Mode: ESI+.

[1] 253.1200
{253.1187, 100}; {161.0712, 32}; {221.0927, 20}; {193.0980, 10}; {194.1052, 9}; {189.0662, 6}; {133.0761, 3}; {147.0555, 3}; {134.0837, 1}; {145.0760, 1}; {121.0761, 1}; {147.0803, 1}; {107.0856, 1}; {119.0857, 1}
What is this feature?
Losses from the precursor: CH4O to 221.0927, C2H4O2 to 193.0980. Low-mass fragments fit 133.0761 C8H9N2+. Retention time: 5.6 min.

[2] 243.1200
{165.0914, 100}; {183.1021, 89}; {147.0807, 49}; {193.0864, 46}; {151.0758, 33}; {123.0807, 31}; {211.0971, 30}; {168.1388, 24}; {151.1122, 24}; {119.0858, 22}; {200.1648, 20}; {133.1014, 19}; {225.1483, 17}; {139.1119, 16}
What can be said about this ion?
Low-mass fragments fit 133.1014 C10H13+, 119.0858 C9H11+. Retention time: 5.8 min.

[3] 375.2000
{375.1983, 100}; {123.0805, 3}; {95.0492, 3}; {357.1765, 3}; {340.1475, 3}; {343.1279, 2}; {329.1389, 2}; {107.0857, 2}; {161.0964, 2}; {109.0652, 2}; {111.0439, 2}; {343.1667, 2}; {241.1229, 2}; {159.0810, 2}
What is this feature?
Best ion formula, uncertain: C22H31O3S+. A better scan would help confirm this. Estimated probability 0.72. Retention time: 5.5 min.
Peaks:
m/z 95.0492 C6H7O+
m/z 107.0857 C8H11+
m/z 109.0652 C7H9O+
m/z 111.0439 C6H7O2+
m/z 123.0805 C8H11O+
m/z 159.0810 C11H11O+
m/z 161.0964 C11H13O+
m/z 241.1229 C16H17O2+ (loss of C6H14OS)
m/z 375.1983 C22H31O3S+ (precursor)
Candidates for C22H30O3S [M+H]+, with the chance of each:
32% 7 -thiospironolactone, CC12CCC(=O)C=C1CC(S)C1C2CCC2(C)C1CCC21CCC(=O)O1
68% none of these

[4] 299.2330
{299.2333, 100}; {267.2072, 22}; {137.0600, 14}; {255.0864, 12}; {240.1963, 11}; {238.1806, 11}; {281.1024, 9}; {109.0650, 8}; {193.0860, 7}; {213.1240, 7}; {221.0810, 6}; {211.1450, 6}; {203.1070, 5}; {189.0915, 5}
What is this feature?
Losses from the precursor: CH4O to 267.2072. Low-mass fragments fit 109.0650 C7H9O+. Retention time: 5.7 min.

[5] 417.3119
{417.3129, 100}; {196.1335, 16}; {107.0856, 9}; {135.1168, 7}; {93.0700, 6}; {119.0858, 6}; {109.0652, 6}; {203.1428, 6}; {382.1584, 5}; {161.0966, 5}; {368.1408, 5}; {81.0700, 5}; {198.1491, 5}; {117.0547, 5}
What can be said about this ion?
Best ion formula, uncertain: C25H41N2O3+. Estimated probability 0.61. Retention time: 5.7 min.
Peaks:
m/z 81.0700 C6H9+
m/z 93.0700 C7H9+
m/z 107.0856 C8H11+
m/z 109.0652 C7H9O+
m/z 117.0547 C5H9O3+
m/z 119.0858 C9H11+
m/z 135.1168 C10H15+
m/z 161.0966 C11H13O+
m/z 196.1335 C11H18NO2+
m/z 198.1491 C11H20NO2+
m/z 203.1428 C14H19O+
m/z 417.3129 C25H41N2O3+ (precursor)

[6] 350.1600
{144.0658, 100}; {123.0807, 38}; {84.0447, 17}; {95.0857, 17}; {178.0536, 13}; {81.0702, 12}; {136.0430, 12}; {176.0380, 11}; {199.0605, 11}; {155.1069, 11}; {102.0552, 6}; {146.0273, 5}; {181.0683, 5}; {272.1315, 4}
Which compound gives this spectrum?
Low-mass fragments fit 155.1069 C9H15O2+, 144.0658 C6H10NO3+, 123.0807 C8H11O+, 102.0552 C4H8NO2+, 95.0857 C7H11+, 84.0447 C4H6NO+, 81.0702 C6H9+. Candidate ion formulas, none certain: C10H30N3O6P2+ (score 0.13, explains 73%). Retention time: 5.8 min.

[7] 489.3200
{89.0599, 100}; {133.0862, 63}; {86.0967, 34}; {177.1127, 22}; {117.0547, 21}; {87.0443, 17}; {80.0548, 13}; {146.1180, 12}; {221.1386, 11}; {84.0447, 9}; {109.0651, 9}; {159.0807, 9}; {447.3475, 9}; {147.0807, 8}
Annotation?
Low-mass fragments fit 146.1180 C7H16NO2+, 133.0862 C6H13O3+, 117.0547 C5H9O3+, 109.0651 C7H9O+, 89.0599 C4H9O2+, 87.0443 C4H7O2+, 86.0967 C5H12N+, 84.0447 C4H6NO+. Retention time: 5.5 min.

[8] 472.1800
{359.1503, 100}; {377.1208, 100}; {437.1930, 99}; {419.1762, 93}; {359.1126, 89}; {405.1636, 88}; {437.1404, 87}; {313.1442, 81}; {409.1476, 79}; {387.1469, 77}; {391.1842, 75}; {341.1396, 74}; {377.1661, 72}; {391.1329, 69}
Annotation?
Ion formula C21H30NO11+; adduct and structure open. Retention time: 5.5 min.

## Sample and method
Source given for the study: environmental samples
Acquired on: Q Exactive
Material: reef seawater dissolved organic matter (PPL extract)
Extract: solid-phase extraction (PPL)
Setting: coral reef, Moorea
Project: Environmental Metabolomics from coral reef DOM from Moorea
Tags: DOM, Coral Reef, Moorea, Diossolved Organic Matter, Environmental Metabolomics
